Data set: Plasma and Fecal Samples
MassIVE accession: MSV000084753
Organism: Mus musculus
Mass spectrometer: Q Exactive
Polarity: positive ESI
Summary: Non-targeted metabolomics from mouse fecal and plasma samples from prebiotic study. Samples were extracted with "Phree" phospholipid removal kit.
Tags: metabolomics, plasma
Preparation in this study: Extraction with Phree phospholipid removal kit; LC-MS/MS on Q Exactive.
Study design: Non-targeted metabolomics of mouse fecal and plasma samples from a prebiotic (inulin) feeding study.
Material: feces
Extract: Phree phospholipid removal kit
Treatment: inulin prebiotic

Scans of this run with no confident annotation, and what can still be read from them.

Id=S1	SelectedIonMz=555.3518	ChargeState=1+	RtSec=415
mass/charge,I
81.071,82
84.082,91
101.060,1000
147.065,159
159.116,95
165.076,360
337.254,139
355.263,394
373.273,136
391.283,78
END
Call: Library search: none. Formula: undetermined. Fragments with one fitting formula: 101.060 C5H9O2+, 84.082 C5H10N+, 81.071 C6H9+.

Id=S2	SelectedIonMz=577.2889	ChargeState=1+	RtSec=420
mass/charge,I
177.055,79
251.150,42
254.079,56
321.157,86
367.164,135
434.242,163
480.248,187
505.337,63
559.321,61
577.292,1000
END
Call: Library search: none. Formula: undetermined.

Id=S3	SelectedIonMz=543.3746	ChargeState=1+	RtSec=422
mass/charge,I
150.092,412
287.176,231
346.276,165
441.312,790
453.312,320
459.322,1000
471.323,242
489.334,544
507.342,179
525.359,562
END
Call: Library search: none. Formula: undetermined. Fragments with one fitting formula: 150.092 C9H12NO+.

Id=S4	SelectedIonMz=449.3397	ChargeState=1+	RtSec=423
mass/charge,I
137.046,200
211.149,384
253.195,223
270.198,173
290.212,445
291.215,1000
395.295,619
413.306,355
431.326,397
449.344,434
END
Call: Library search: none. Formula: undetermined. Fragments with one fitting formula: 137.046 C5H5N4O+.

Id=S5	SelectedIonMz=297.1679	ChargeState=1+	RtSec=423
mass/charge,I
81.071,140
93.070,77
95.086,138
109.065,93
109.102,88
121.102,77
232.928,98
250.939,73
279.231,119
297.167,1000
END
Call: Ion C14H26NaO5+, likely [M+Na]+ of C14H26O5; structure open. This ion alone may not settle the call. Estimated probability 0.82.
Peak assignments: 297.167 C14H26NaO5+ precursor; 121.102 C9H13+; 109.102 C8H13+; 109.065 C7H9O+; 95.086 C7H11+; 93.070 C7H9+; 81.071 C6H9+

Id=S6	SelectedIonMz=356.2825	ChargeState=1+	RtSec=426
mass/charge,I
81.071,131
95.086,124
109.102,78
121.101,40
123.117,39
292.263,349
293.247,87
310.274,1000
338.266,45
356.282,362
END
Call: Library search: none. Formula: undetermined. Fragments with one fitting formula: 109.102 C8H13+, 95.086 C7H11+, 81.071 C6H9+.

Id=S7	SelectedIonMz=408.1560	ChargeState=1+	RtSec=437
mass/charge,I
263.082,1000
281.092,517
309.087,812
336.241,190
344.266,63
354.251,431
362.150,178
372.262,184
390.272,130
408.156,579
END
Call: Ion C22H22N3O5+, likely [M+H]+ of C22H21N3O5; structure open. Estimated probability 0.90.
Possible structures for C22H21N3O5 [M+H]+ (probability): 23% CC(C)C(NC(=O)c1cc2c([nH]c3ccccc32)c(-c2ccc(CO)o2)n1)C(=O)O (in silico); 77% none of these
Peak assignments: 408.156 C22H22N3O5+ precursor; 362.150 C21H20N3O3+; 309.087 C17H13N2O4+; 281.092 C16H13N2O3+; 263.082 C16H11N2O2+

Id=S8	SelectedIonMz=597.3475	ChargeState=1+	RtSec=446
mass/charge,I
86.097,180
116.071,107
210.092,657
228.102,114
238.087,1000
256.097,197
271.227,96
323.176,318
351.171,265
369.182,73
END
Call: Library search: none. Formula: undetermined. Fragments with one fitting formula: 116.071 C5H10NO2+, 86.097 C5H12N+. Often a marker: 86.097 (leucine or isoleucine immonium); isomers are possible.
